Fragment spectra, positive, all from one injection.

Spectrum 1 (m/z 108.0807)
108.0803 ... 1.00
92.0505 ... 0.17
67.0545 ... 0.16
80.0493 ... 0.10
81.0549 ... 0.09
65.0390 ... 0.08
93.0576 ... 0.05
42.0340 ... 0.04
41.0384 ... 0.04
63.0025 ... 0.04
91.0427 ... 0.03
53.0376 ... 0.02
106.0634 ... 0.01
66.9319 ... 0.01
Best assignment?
Composition C7H10N+; not identified further. (p = 1.00). RT = 70.0 min.
Peak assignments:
  108.0803 C7H10N+ (precursor)
  93.0576 C6H7N+•
  80.0493 C5H6N+
  67.0545 C5H7+
  65.0390 C5H5+
  53.0376 C4H5+
  42.0340 C2H4N+
  41.0384 C3H5+

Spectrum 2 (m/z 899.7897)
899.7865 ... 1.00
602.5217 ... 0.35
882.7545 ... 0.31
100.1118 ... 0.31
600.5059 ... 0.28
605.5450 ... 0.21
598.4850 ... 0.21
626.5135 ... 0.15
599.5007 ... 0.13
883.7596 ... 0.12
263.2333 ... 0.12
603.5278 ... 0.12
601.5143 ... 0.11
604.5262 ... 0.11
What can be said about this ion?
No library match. No formula scored well. By mass alone: 100.1118 C6H14N+. RT = 70.0 min

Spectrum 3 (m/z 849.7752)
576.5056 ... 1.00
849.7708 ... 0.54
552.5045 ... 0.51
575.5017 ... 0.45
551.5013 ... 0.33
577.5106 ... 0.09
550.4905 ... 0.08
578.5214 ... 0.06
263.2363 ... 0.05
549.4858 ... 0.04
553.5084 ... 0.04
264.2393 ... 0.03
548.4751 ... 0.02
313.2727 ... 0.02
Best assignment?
Composition C53H102NO6+; not identified further. The selected precursor is its M+1 isotope peak. RT = 70.2 min

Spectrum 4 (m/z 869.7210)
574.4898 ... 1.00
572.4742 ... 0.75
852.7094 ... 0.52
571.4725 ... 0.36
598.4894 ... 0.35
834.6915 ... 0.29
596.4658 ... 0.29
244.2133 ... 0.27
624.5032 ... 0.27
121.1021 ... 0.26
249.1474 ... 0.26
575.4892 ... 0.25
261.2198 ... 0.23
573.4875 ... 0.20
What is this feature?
Tentative composition C55H97O7+. RT = 70.4 min

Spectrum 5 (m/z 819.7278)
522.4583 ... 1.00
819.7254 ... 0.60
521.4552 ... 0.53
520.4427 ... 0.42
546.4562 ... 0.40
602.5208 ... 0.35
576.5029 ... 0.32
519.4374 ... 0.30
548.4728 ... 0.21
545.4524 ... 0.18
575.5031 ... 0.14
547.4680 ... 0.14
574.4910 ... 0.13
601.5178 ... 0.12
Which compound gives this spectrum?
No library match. No formula scored well. RT = 70.4 min

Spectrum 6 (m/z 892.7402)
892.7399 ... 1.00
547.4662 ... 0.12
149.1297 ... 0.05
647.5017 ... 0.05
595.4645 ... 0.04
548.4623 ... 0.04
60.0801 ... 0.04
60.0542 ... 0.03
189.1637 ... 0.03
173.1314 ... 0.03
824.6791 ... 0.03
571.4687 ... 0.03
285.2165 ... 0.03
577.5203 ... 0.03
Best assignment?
Composition C57H98NO6+; not identified further. RT = 70.7 min

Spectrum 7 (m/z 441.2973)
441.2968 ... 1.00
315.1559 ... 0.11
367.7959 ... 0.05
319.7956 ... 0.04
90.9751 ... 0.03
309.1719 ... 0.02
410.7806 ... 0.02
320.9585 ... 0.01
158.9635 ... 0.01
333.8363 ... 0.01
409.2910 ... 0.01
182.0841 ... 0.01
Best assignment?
Likely formula C26H42O4 ([M+Na]+, ion C26H42NaO4+). RT = 71.0 min

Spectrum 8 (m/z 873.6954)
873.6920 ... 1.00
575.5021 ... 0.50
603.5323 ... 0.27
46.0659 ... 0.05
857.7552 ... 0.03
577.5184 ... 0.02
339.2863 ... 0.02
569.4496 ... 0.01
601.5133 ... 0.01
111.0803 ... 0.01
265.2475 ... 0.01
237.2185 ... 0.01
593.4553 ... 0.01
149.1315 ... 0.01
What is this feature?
Likely formula C55H94O6 ([M+Na]+, ion C55H94NaO6+). (p = 0.73). RT = 72.0 min.
Peak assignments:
  873.6920 C55H94NaO6+ (precursor)
  577.5184 C37H69O4+

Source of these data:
Organism or sample type: Homo sapiens
Instrument: 6545 Q-TOF LC/MS
Data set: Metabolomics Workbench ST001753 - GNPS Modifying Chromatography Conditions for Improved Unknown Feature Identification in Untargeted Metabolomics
